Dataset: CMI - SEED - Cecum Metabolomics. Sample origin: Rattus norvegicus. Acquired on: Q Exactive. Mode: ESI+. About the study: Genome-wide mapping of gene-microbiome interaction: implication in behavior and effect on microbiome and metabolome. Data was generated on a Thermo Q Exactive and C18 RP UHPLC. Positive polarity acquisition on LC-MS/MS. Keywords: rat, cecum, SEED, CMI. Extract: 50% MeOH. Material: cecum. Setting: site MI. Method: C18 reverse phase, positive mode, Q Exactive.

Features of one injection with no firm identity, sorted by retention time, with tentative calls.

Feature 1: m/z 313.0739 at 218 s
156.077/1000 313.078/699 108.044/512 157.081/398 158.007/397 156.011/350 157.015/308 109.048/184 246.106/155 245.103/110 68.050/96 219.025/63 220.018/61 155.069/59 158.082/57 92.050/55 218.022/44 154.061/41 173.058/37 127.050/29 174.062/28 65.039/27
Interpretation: By mass alone: 156.077 C6H10N3O2+, 108.044 C6H6NO+, 92.050 C6H6N+, 68.050 C4H6N+. Formula: undetermined. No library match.

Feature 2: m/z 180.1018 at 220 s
180.102/1000(precursor) 56.965/166 138.091/163(C8H12NO+ loss of C2H2O) 120.081/153(C8H10N+ loss of C2H4O2) 121.089/97(C8H11N+•) 162.091/62(C10H12NO+ loss of H2O) 97.991/55 116.972/39 136.112/37(C9H14N+ loss of CO2) 116.002/30 110.096/28(C7H12N+ loss of C3H2O2) 134.096/24(C9H12N+ loss of CH2O2) 140.068/23 113.964/12 134.012/11 156.969/9 139.095/8 139.988/5
Interpretation: The ion is C10H14NO2+.

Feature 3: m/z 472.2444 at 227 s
180.102/1000(C10H14NO2+) 347.160/259(C18H23N2O5+) 303.170/230(C17H23N2O3+) 86.096/51(C5H12N+) 124.076/50(C7H10NO+) 257.805/37 168.065/35 62.089/24
Interpretation: Best ion formula, uncertain: C25H34N3O6+. Another ion of the same compound would help confirm this.

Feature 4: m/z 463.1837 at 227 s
463.184/1000(precursor) 193.086/182(C11H13O3+) 126.022/123 159.117/48(C12H15+) 337.253/46 209.081/33(C11H13O4+) 161.133/32(C12H17+) 319.242/27 147.117/26(C11H15+) 213.165/24(C16H21+) 199.148/24(C15H19+) 208.064/24(C13H8N2O+•) 133.065/24(C9H9O+) 133.101/22(C10H13+) 209.133/13 165.091/13(C10H13O2+) 145.101/13(C11H13+) 105.070/12(C8H9+) 338.260/12 119.085/10(C9H11+) 173.132/10(C13H17+) 185.133/10(C14H17+)
Interpretation: [M+Na]+ of C24H28N2O6; best candidate, uncertain: Diferuloyl putrescine, COc1cc(C=CC(=O)NCCCCNC(=O)C=Cc2ccc(O)c(OC)c2)ccc1O. Likely class: Cinnamic acids and derivatives. Another ion of the same compound would help confirm this.

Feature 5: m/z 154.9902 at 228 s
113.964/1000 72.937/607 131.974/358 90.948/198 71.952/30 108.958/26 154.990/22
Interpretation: Reads as inorganic or metal-containing ion.

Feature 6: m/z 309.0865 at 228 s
263.081/1000(C16H11N2O2+ loss of CH2O2) 309.086/868(precursor) 281.092/444(C16H13N2O3+ loss of CO) 264.085/90 206.084/61 282.096/22
Interpretation: Likely Flazin, O=C(O)c1cc2c([nH]c3ccccc32)c(-c2ccc(CO)o2)n1 (C17H12N2O4, [M+H]+).
Chance of each structure for C17H12N2O4 [M+H]+: Flazin, O=C(O)c1cc2c([nH]c3ccccc32)c(-c2ccc(CO)o2)n1, p=75%; something else, p=25%

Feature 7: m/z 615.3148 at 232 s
202.084/1000(C10H13NNaO2+) 366.153/284 615.313/282(precursor) 148.073/250(C7H11NNaO+) 490.232/223 190.083/217(C9H13NNaO2+) 313.153/204(C16H22N2NaO3+) 325.152/204 491.238/131 365.149/74 327.166/70(C14H23N4O5+) 307.141/62 189.075/57 188.069/52(C9H11NNaO2+) 279.147/50(C16H20N2NaO+) 281.162/48 203.088/47 322.160/45 367.162/44 315.166/41(C13H23N4O5+) 227.156/37 146.057/36
Interpretation: [M+Na]+ of C33H44N4O6; best candidate, uncertain: Urobilinogen, CCC1=C(C)C(Cc2[nH]c(Cc3[nH]c(CC4NC(=O)C(C)=C4CC)c(C)c3CCC(=O)O)c(CCC(=O)O)c2C)NC1=O. Likely class: Tetrapyrroles and derivatives.
Chance of each structure for C33H44N4O6 [M+Na]+: Urobilinogen, CCC1=C(C)C(Cc2[nH]c(Cc3[nH]c(CC4NC(=O)C(C)=C4CC)c(C)c3CCC(=O)O)c(CCC(=O)O)c2C)NC1=O, p=63%; CCC1=C(C)C(Cc2[nH]c(Cc3[nH]c(CC4NC(=O)C(CC)=C4C)c(C)c3CCC(=O)O)c(CCC(=O)O)c2C)NC1=O, p=4%; something else, p=33%

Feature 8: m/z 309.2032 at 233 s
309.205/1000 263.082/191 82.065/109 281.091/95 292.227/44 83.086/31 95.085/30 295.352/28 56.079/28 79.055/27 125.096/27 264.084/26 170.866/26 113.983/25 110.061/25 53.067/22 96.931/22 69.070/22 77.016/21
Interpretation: Best ion formula, uncertain: C16H30NaO4+. The call may need more than this one scan.

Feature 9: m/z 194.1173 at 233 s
194.117/1000(precursor) 135.044/707(C8H7O2+ loss of C3H9N) 71.952/259 58.066/193(C3H8N+) 111.968/163 112.979/108 130.989/85 135.117/70(C10H15+ loss of CHNO2) 112.966/57 129.979/55 70.942/52 177.127/27 137.096/27 136.047/23 130.966/21 107.049/21 95.085/19 93.070/19 148.977/19 81.070/14
Interpretation: C11H16NO2+; most likely C11H16NO2 as [M]+. No structure assigned.
Chance of each structure for C11H16NO2 [M]+: (4-carboxyphenyl)methyl-trimethylazanium, C[N+](C)(C)Cc1ccc(C(=O)O)cc1, p=48%; (3-carboxyphenyl)methyl-trimethylazanium, C[N+](C)(C)Cc1cccc(C(=O)O)c1, p=3%; something else, p=49%

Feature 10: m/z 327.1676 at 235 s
327.168/1000(precursor) 202.084/576(C10H13NNaO2+) 147.065/48 203.087/35 148.073/21 184.073/18 146.057/16
Interpretation: Best ion formula, uncertain: C17H24N2NaO3+.

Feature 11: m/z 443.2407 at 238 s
443.241/1000(precursor) 425.229/288(C24H34NaO5+ loss of H2O) 132.077/120 375.088/100 177.054/89(C10H9O3+) 236.873/71
Interpretation: Best ion formula, uncertain: C24H36NaO6+.

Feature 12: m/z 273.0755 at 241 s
123.044/1000(C7H7O2+) 273.076/862(precursor) 179.034/446(C9H7O4+ loss of C6H6O) 107.049/359(C7H7O+) 255.065/341(C15H11O4+ loss of H2O) 151.039/262(C8H7O3+) 227.070/186(C14H11O3+ loss of CH2O2) 95.049/137(C6H7O+) 153.019/100 256.070/34 225.057/33 133.066/27 159.118/25 63.892/21
Interpretation: [M+H]+ of C15H12O5; best candidate, uncertain: BIDD:ER0071, O=C1c2c(O)cc(O)cc2OCC1c1ccc(O)cc1. Likely class: Isoflavonoids.
Chance of each structure for C15H12O5 [M+H]+: BIDD:ER0071, O=C1c2c(O)cc(O)cc2OCC1c1ccc(O)cc1, p=53%; 6-Hydroxydihydrodaidzein, O=C1c2cc(O)c(O)cc2OCC1c1ccc(O)cc1, p=18%; 8-Hydroxydihydrodaidzein, O=C1c2ccc(O)c(O)c2OCC1c1ccc(O)cc1, p=5%; 7,8-dihydroxy-3-(4-hydroxyphenyl)-3,4-dihydrochromen-2-one, O=C1Oc2c(ccc(O)c2O)CC1c1ccc(O)cc1, p=4%; something else, p=20%

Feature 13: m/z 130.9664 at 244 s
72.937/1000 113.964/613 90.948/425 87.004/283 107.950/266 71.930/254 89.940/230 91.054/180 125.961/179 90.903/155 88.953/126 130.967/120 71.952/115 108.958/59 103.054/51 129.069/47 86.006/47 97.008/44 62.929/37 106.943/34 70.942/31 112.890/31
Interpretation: Reads as inorganic or metal-containing ion.

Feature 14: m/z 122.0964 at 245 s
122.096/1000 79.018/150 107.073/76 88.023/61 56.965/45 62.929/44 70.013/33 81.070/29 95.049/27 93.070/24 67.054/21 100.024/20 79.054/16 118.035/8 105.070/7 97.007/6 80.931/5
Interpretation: C8H12N+; most likely C8H11N as [M+H]+. No structure assigned.

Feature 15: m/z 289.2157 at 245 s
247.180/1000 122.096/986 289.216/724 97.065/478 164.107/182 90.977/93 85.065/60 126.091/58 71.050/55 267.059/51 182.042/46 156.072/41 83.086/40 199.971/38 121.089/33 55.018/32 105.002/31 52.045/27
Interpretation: The ion is C19H29O2+. This scan alone may not settle the call. Much of the strong signal is not assigned to this ion.

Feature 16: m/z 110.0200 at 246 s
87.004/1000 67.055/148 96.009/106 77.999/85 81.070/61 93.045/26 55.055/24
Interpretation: Formula: undetermined. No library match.

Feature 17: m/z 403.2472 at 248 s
403.248/1000(precursor) 385.236/252(C24H33O4+ loss of H2O) 367.225/115(C24H31O3+ loss of 2 H2O) 292.967/77 340.198/75 394.021/67 343.161/66 305.154/66(C21H21O2+ loss of C3H14O3) 122.044/60 55.999/50
Interpretation: Best ion formula, uncertain: C24H35O5+.

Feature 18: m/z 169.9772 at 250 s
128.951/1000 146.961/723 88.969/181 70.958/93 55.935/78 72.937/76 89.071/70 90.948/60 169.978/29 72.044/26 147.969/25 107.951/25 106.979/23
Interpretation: Reads as inorganic or metal-containing ion.

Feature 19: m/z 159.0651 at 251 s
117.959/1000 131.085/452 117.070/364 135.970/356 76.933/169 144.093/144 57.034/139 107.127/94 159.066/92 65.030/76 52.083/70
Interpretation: Best ion formula, uncertain: C7H11O4+. This scan alone may not settle the call.

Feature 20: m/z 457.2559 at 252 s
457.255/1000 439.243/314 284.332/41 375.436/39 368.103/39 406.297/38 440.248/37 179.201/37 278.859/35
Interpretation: The ion is C25H38NaO6+. This scan alone may not settle the call.

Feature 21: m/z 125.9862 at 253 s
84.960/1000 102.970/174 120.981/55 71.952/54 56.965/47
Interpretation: Likely calcium adduct ion: CaC3H4NO2+.

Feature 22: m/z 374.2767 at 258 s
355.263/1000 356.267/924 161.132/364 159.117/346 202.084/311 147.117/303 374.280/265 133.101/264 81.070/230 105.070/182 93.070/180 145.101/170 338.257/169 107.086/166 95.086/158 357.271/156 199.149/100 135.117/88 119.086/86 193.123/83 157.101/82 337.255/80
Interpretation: The ion is C24H37O3+. Likely class: Steroids and steroid derivatives. What was isolated is the M+1 isotope of that ion.
